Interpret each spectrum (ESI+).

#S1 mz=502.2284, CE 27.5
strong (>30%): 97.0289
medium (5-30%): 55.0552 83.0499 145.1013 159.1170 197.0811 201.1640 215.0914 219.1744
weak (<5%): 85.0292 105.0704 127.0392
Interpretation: Ion formula probably C23H36NO11+. Estimated probability 0.77.
Peaks: m/z 219.1744 C15H23O+; m/z 215.0914 C10H15O5+; m/z 201.1640 C15H21+; m/z 197.0811 C10H13O4+; m/z 159.1170 C12H15+; m/z 145.1013 C11H13+; m/z 127.0392 C6H7O3+; m/z 105.0704 C8H9+; m/z 97.0289 C5H5O2+; m/z 85.0292 C4H5O2+; m/z 83.0499 C5H7O+; m/z 55.0552 C4H7+

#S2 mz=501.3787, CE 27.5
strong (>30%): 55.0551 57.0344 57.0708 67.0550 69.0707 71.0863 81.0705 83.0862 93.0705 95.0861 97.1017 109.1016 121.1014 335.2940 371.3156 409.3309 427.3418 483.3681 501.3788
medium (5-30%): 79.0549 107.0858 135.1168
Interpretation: Ranked ion formulas (unconfirmed): C28H53O7+ (score 0.89, explains 70%). If right, neutral C28H52O7, [M+H]+. Under C28H53O7+: peaks explained: 483.3681 C28H51O6+, 427.3418 C25H47O5+, 409.3309 C25H45O4+, 371.3156 C22H43O4+, 335.2940 C22H39O2+, 135.1168 C10H15+, 121.1014 C9H13+, 109.1016 C8H13+, 107.0858 C8H11+, 97.1017 C7H13+, 95.0861 C7H11+, 93.0705 C7H9+, 83.0862 C6H11+, 81.0705 C6H9+, 79.0549 C6H7+, 71.0863 C5H11+, 69.0707 C5H9+, 67.0550 C5H7+, 57.0708 C4H9+, 57.0344 C3H5O+, 55.0551 C4H7+. Losses from the precursor: H2O to 483.3681.

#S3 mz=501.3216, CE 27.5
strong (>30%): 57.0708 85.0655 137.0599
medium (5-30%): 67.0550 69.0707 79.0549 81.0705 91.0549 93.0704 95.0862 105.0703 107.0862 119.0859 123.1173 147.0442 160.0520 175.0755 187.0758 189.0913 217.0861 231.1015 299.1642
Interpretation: Ion formula probably C30H45O6+. Estimated probability 0.81.
Peaks: m/z 299.1642 C19H23O3+; m/z 231.1015 C14H15O3+; m/z 217.0861 C13H13O3+; m/z 189.0913 C12H13O2+; m/z 187.0758 C12H11O2+; m/z 175.0755 C11H11O2+; m/z 147.0442 C9H7O2+; m/z 137.0599 C8H9O2+; m/z 123.1173 C9H15+; m/z 119.0859 C9H11+; m/z 107.0862 C8H11+; m/z 105.0703 C8H9+; m/z 95.0862 C7H11+; m/z 93.0704 C7H9+; m/z 91.0549 C7H7+; m/z 85.0655 C5H9O+; m/z 81.0705 C6H9+; m/z 79.0549 C6H7+; m/z 69.0707 C5H9+; m/z 67.0550 C5H7+; m/z 57.0708 C4H9+

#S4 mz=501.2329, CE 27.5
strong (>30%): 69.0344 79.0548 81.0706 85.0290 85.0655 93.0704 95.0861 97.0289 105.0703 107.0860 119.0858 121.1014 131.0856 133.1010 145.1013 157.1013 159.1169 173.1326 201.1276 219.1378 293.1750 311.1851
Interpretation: Ion formula probably C24H37O11+. Estimated probability 0.89.
Peaks: m/z 311.1851 C17H27O5+ (loss of C7H10O6); m/z 293.1750 C17H25O4+; m/z 219.1378 C14H19O2+; m/z 201.1276 C14H17O+; m/z 173.1326 C13H17+; m/z 159.1169 C12H15+; m/z 157.1013 C12H13+; m/z 145.1013 C11H13+; m/z 133.1010 C10H13+; m/z 131.0856 C10H11+; m/z 121.1014 C9H13+; m/z 119.0858 C9H11+; m/z 107.0860 C8H11+; m/z 105.0703 C8H9+; m/z 97.0289 C5H5O2+; m/z 95.0861 C7H11+; m/z 93.0704 C7H9+; m/z 85.0655 C5H9O+; m/z 85.0290 C4H5O2+; m/z 81.0706 C6H9+; m/z 79.0548 C6H7+; m/z 69.0344 C4H5O+

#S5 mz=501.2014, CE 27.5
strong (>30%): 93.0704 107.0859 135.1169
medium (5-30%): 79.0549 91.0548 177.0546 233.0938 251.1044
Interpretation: Ion formula probably C20H39O10P2+. Estimated probability 0.50.
Peaks: m/z 251.1044 C10H20O5P+; m/z 233.0938 C10H18O4P+; m/z 177.0546 C10H9O3+; m/z 135.1169 C10H15+; m/z 107.0859 C8H11+; m/z 93.0704 C7H9+; m/z 91.0548 C7H7+; m/z 79.0549 C6H7+

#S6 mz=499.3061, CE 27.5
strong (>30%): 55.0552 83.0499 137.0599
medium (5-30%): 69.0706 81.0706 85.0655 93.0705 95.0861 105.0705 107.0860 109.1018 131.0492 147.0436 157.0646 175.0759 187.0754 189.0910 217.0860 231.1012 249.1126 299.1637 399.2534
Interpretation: Ion formula probably C30H43O6+. Estimated probability 0.83.
Peaks: m/z 399.2534 C25H35O4+ (loss of C5H8O2); m/z 299.1637 C19H23O3+; m/z 249.1126 C14H17O4+; m/z 231.1012 C14H15O3+; m/z 217.0860 C13H13O3+; m/z 189.0910 C12H13O2+; m/z 187.0754 C12H11O2+; m/z 175.0759 C11H11O2+; m/z 157.0646 C11H9O+; m/z 147.0436 C9H7O2+; m/z 137.0599 C8H9O2+; m/z 131.0492 C9H7O+; m/z 109.1018 C8H13+; m/z 107.0860 C8H11+; m/z 105.0705 C8H9+; m/z 95.0861 C7H11+; m/z 93.0705 C7H9+; m/z 85.0655 C5H9O+; m/z 83.0499 C5H7O+; m/z 81.0706 C6H9+; m/z 69.0706 C5H9+; m/z 55.0552 C4H7+
Candidates for C30H42O6 [M+H]+, with the chance of each: 15% C=C1CC(O)C=CCC(C(O)C=CC2CC(C)=CCO2)OC(=O)C=CCC2C=CCC(CC(C)C1)O2; 85% something else

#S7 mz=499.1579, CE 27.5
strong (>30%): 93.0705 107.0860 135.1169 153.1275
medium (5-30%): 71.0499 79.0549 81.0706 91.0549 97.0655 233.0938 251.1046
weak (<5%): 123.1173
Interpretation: Ranked ion formulas (unconfirmed): C19H32O13P+ (score 0.69, explains 93%); C24H28NaO10+ (score 0.22, explains 93%). Under C19H32O13P+: fragment formulas: 251.1046 C10H20O5P+, 233.0938 C10H18O4P+, 153.1275 C10H17O+, 135.1169 C10H15+, 123.1173 C9H15+, 107.0860 C8H11+, 97.0655 C6H9O+, 93.0705 C7H9+, 91.0549 C7H7+, 81.0706 C6H9+, 79.0549 C6H7+, 71.0499 C4H7O+.

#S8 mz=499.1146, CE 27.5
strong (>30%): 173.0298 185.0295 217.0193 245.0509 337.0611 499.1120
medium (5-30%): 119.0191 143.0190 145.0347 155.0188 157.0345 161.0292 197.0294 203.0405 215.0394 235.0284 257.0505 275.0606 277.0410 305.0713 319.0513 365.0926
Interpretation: Losses from the precursor: C6H10O5 to 337.0611, C6H12O6 to 319.0513.

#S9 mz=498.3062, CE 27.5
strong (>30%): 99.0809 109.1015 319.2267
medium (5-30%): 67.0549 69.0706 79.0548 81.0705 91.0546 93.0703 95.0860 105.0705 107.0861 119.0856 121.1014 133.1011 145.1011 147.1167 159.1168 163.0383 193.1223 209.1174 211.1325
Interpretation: C26H44NO8+; most likely C26H40O8 as [M+NH4]+. No structure assigned. Estimated probability 0.78.
Peaks: m/z 319.2267 C20H31O3+ (loss of C6H13NO5); m/z 211.1325 C12H19O3+; m/z 209.1174 C12H17O3+; m/z 193.1223 C12H17O2+; m/z 159.1168 C12H15+; m/z 147.1167 C11H15+; m/z 145.1011 C11H13+; m/z 133.1011 C10H13+; m/z 121.1014 C9H13+; m/z 119.0856 C9H11+; m/z 109.1015 C8H13+; m/z 107.0861 C8H11+; m/z 105.0705 C8H9+; m/z 99.0809 C6H11O+; m/z 95.0860 C7H11+; m/z 93.0703 C7H9+; m/z 91.0546 C7H7+; m/z 81.0705 C6H9+; m/z 79.0548 C6H7+; m/z 69.0706 C5H9+; m/z 67.0549 C5H7+

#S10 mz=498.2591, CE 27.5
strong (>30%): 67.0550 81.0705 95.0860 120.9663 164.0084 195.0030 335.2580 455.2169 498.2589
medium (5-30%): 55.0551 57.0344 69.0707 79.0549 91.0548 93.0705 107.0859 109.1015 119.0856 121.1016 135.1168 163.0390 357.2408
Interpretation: C23H42NNaO7P+; most likely C23H42NO7P as [M+Na]+. No structure assigned. Class: Glycerophospholipids. Estimated probability 0.94.
Peaks: m/z 498.2589 C23H42NNaO7P+ (precursor); m/z 455.2169 C21H37NaO7P+ (loss of C2H5N); m/z 357.2408 C21H34NaO3+ (loss of C2H8NO4P); m/z 335.2580 C21H35O3+ (loss of C2H7NNaO4P); m/z 195.0030 C3H9NaO6P+; m/z 164.0084 C2H8NNaO4P+; m/z 163.0390 C9H7O3+; m/z 135.1168 C10H15+; m/z 121.1016 C9H13+; m/z 119.0856 C9H11+; m/z 109.1015 C8H13+; m/z 107.0859 C8H11+; m/z 95.0860 C7H11+; m/z 93.0705 C7H9+; m/z 91.0548 C7H7+; m/z 81.0705 C6H9+; m/z 79.0549 C6H7+; m/z 69.0707 C5H9+; m/z 67.0550 C5H7+; m/z 57.0344 C3H5O+; m/z 55.0551 C4H7+

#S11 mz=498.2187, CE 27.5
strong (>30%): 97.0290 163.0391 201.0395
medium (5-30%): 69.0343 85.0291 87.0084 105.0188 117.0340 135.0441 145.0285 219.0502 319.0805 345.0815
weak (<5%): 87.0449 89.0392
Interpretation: Ion formula probably C20H36NO13+. Estimated probability 0.83.
Peaks: m/z 219.0502 C8H11O7+; m/z 201.0395 C8H9O6+; m/z 163.0391 C9H7O3+; m/z 145.0285 C9H5O2+; m/z 135.0441 C8H7O2+; m/z 117.0340 C8H5O+; m/z 105.0188 C3H5O4+; m/z 97.0290 C5H5O2+; m/z 89.0392 C7H5+; m/z 87.0449 C4H7O2+; m/z 87.0084 C3H3O3+; m/z 85.0291 C4H5O2+; m/z 69.0343 C4H5O+

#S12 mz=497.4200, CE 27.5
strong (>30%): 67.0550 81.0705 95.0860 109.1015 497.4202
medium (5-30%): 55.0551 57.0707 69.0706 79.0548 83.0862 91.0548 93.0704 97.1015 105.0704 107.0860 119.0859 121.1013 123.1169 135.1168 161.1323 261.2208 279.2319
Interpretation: Ion formula probably C30H57O5+. Estimated probability 0.80.
Peaks: m/z 497.4202 C30H57O5+ (precursor); m/z 279.2319 C18H31O2+; m/z 161.1323 C12H17+; m/z 135.1168 C10H15+; m/z 123.1169 C9H15+; m/z 121.1013 C9H13+; m/z 119.0859 C9H11+; m/z 109.1015 C8H13+; m/z 107.0860 C8H11+; m/z 105.0704 C8H9+; m/z 97.1015 C7H13+; m/z 95.0860 C7H11+; m/z 93.0704 C7H9+; m/z 91.0548 C7H7+; m/z 83.0862 C6H11+; m/z 81.0705 C6H9+; m/z 79.0548 C6H7+; m/z 69.0706 C5H9+; m/z 67.0550 C5H7+; m/z 57.0707 C4H9+; m/z 55.0551 C4H7+

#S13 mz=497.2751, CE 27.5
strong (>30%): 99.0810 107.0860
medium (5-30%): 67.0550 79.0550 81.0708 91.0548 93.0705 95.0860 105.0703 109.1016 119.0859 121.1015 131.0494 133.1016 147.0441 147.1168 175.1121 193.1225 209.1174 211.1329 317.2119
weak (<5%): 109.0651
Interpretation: Ion formula probably C26H41O9+. Estimated probability 0.63.
Peaks: m/z 317.2119 C20H29O3+ (loss of C6H12O6); m/z 211.1329 C12H19O3+; m/z 209.1174 C12H17O3+; m/z 193.1225 C12H17O2+; m/z 175.1121 C12H15O+; m/z 147.1168 C11H15+; m/z 147.0441 C9H7O2+; m/z 133.1016 C10H13+; m/z 131.0494 C9H7O+; m/z 121.1015 C9H13+; m/z 119.0859 C9H11+; m/z 109.1016 C8H13+; m/z 109.0651 C7H9O+; m/z 107.0860 C8H11+; m/z 105.0703 C8H9+; m/z 99.0810 C6H11O+; m/z 95.0860 C7H11+; m/z 93.0705 C7H9+; m/z 91.0548 C7H7+; m/z 81.0708 C6H9+; m/z 79.0550 C6H7+; m/z 67.0550 C5H7+

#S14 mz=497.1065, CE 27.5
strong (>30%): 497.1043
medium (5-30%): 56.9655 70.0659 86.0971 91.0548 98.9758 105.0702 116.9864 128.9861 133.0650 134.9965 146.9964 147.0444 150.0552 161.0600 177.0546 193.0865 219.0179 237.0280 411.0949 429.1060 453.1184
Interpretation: Losses from the precursor: CO2 to 453.1184. Low-mass fragments fit 105.0702 C8H9+, 91.0548 C7H7+, 86.0971 C5H12N+, 70.0659 C4H8N+. Possible markers: 91.0548 (benzyl or tropylium), 86.0971 (leucine or isoleucine immonium), 70.0659 (proline immonium).

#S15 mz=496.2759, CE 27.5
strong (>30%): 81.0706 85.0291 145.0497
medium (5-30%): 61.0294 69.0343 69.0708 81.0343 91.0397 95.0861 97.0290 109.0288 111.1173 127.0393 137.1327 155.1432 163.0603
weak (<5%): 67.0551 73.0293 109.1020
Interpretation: Tentatively Jasminoside N, CC(C)=CCCC(C)=CCOC1OC(COC2OC(CO)C(O)C(O)C2O)C(O)C(O)C1O or a related isomer (C22H38O11, [M+NH4]+). Estimated probability 0.50.
Peaks: m/z 163.0603 C6H11O5+; m/z 155.1432 C10H19O+; m/z 145.0497 C6H9O4+; m/z 137.1327 C10H17+; m/z 127.0393 C6H7O3+; m/z 111.1173 C8H15+; m/z 109.1020 C8H13+; m/z 109.0288 C6H5O2+; m/z 97.0290 C5H5O2+; m/z 95.0861 C7H11+; m/z 91.0397 C3H7O3+; m/z 85.0291 C4H5O2+; m/z 81.0706 C6H9+; m/z 81.0343 C5H5O+; m/z 73.0293 C3H5O2+; m/z 69.0708 C5H9+; m/z 69.0343 C4H5O+; m/z 67.0551 C5H7+; m/z 61.0294 C2H5O2+
Candidates for C22H38O11 [M+NH4]+, with the chance of each: 12% Jasminoside N, CC(C)=CCCC(C)=CCOC1OC(COC2OC(CO)C(O)C(O)C2O)C(O)C(O)C1O; 9% C=CC(C)(CCC=C(C)C)OC1OC(CO)C(OC2OC(CO)C(O)C(O)C2O)C(O)C1O; 6% CC(C)=CCCC(C)=CCOC1OC(CO)C(OC2OC(CO)C(O)C(O)C2O)C(O)C1O; 3% C=CC(C)(CCC=C(C)C)OC1OC(COC2OC(CO)C(O)C(O)C2O)C(O)C(O)C1O (in silico); 70% something else

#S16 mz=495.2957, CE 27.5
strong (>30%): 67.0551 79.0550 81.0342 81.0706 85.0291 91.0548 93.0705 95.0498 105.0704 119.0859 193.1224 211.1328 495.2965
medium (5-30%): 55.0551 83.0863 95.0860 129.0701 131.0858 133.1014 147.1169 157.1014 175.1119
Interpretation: Ion formula probably C27H43O8+. Estimated probability 0.83.
Peaks: m/z 495.2965 C27H43O8+ (precursor); m/z 211.1328 C12H19O3+; m/z 193.1224 C12H17O2+; m/z 175.1119 C12H15O+; m/z 157.1014 C12H13+; m/z 147.1169 C11H15+; m/z 133.1014 C10H13+; m/z 131.0858 C10H11+; m/z 129.0701 C10H9+; m/z 119.0859 C9H11+; m/z 105.0704 C8H9+; m/z 95.0860 C7H11+; m/z 95.0498 C6H7O+; m/z 93.0705 C7H9+; m/z 91.0548 C7H7+; m/z 85.0291 C4H5O2+; m/z 83.0863 C6H11+; m/z 81.0706 C6H9+; m/z 81.0342 C5H5O+; m/z 79.0550 C6H7+; m/z 67.0551 C5H7+; m/z 55.0551 C4H7+

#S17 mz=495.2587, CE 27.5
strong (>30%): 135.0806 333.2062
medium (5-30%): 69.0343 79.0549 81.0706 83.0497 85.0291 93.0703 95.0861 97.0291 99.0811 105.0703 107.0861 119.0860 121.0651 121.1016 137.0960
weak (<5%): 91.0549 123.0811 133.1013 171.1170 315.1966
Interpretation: C26H39O9+; most likely C26H38O9 as [M+H]+. No structure assigned. Estimated probability 0.73.
Peaks: m/z 333.2062 C20H29O4+ (loss of C6H10O5); m/z 315.1966 C20H27O3+ (loss of C6H12O6); m/z 171.1170 C13H15+; m/z 137.0960 C9H13O+; m/z 135.0806 C9H11O+; m/z 133.1013 C10H13+; m/z 123.0811 C8H11O+; m/z 121.1016 C9H13+; m/z 121.0651 C8H9O+; m/z 119.0860 C9H11+; m/z 107.0861 C8H11+; m/z 105.0703 C8H9+; m/z 99.0811 C6H11O+; m/z 97.0291 C5H5O2+; m/z 95.0861 C7H11+; m/z 93.0703 C7H9+; m/z 91.0549 C7H7+; m/z 85.0291 C4H5O2+; m/z 83.0497 C5H7O+; m/z 81.0706 C6H9+; m/z 79.0549 C6H7+; m/z 69.0343 C4H5O+

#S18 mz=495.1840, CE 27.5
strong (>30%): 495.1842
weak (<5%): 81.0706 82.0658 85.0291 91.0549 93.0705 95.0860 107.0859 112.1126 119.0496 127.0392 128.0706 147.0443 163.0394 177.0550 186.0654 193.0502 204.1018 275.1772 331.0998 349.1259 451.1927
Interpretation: Losses from the precursor: C6H10O4 to 349.1259. Low-mass fragments fit 128.0706 C6H10NO2+, 127.0392 C6H7O3+, 112.1126 C7H14N+, 107.0859 C8H11+, 95.0860 C7H11+, 93.0705 C7H9+, 91.0549 C7H7+, 85.0291 C4H5O2+, 82.0658 C5H8N+, 81.0706 C6H9+. Possible markers: 91.0549 (benzyl or tropylium).

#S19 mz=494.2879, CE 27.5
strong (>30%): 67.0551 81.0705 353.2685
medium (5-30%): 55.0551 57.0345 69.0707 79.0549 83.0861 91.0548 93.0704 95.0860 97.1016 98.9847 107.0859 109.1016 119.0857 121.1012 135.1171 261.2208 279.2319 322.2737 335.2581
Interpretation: Probably PE 18:1, C23H44NO8P, as [M+H]+. Estimated probability 0.88.
Peaks: m/z 353.2685 C21H37O4+ (loss of C2H8NO4P); m/z 335.2581 C21H35O3+ (loss of C2H10NO5P); m/z 322.2737 C20H36NO2+ (loss of C3H9O6P); m/z 279.2319 C18H31O2+; m/z 135.1171 C10H15+; m/z 121.1012 C9H13+; m/z 119.0857 C9H11+; m/z 109.1016 C8H13+; m/z 107.0859 C8H11+; m/z 98.9847 H4O4P+; m/z 97.1016 C7H13+; m/z 95.0860 C7H11+; m/z 93.0704 C7H9+; m/z 91.0548 C7H7+; m/z 83.0861 C6H11+; m/z 81.0705 C6H9+; m/z 79.0549 C6H7+; m/z 69.0707 C5H9+; m/z 67.0551 C5H7+; m/z 57.0345 C3H5O+; m/z 55.0551 C4H7+

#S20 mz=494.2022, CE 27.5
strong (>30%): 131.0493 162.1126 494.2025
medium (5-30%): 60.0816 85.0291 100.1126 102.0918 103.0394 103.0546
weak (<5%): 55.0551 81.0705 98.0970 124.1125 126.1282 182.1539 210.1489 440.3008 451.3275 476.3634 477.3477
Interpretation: Ion formula probably C24H32NO10+. Estimated probability 0.58.
Peaks: m/z 494.2025 C24H32NO10+ (precursor); m/z 210.1489 C12H20NO2+; m/z 182.1539 C11H20NO+; m/z 162.1126 C7H16NO3+; m/z 131.0493 C9H7O+; m/z 103.0546 C8H7+; m/z 103.0394 C4H7O3+; m/z 85.0291 C4H5O2+; m/z 81.0705 C6H9+; m/z 55.0551 C4H7+

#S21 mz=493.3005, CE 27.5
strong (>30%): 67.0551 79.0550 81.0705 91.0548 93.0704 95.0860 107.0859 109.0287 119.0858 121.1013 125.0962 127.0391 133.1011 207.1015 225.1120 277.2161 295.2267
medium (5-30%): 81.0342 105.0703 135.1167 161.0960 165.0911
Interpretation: Ion formula probably C24H45O10+. Estimated probability 0.61.
Peaks: m/z 295.2267 C18H31O3+ (loss of C6H14O7); m/z 225.1120 C12H17O4+; m/z 207.1015 C12H15O3+; m/z 165.0911 C10H13O2+; m/z 161.0960 C11H13O+; m/z 135.1167 C10H15+; m/z 133.1011 C10H13+; m/z 127.0391 C6H7O3+; m/z 125.0962 C8H13O+; m/z 121.1013 C9H13+; m/z 119.0858 C9H11+; m/z 109.0287 C6H5O2+; m/z 107.0859 C8H11+; m/z 105.0703 C8H9+; m/z 95.0860 C7H11+; m/z 93.0704 C7H9+; m/z 91.0548 C7H7+; m/z 81.0705 C6H9+; m/z 81.0342 C5H5O+; m/z 79.0550 C6H7+; m/z 67.0551 C5H7+

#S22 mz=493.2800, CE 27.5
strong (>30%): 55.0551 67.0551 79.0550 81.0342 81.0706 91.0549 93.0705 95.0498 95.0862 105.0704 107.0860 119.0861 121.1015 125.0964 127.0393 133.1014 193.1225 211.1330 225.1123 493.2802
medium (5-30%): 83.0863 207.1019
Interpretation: Ion formula probably C27H41O8+. Estimated probability 0.81.
Peaks: m/z 493.2802 C27H41O8+ (precursor); m/z 225.1123 C12H17O4+; m/z 211.1330 C12H19O3+; m/z 207.1019 C12H15O3+; m/z 193.1225 C12H17O2+; m/z 133.1014 C10H13+; m/z 127.0393 C6H7O3+; m/z 125.0964 C8H13O+; m/z 121.1015 C9H13+; m/z 119.0861 C9H11+; m/z 107.0860 C8H11+; m/z 105.0704 C8H9+; m/z 95.0862 C7H11+; m/z 95.0498 C6H7O+; m/z 93.0705 C7H9+; m/z 91.0549 C7H7+; m/z 83.0863 C6H11+; m/z 81.0706 C6H9+; m/z 81.0342 C5H5O+; m/z 79.0550 C6H7+; m/z 67.0551 C5H7+; m/z 55.0551 C4H7+

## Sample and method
Species named by the depositors: Solidago canadensis
Instrument: Q Exactive
Data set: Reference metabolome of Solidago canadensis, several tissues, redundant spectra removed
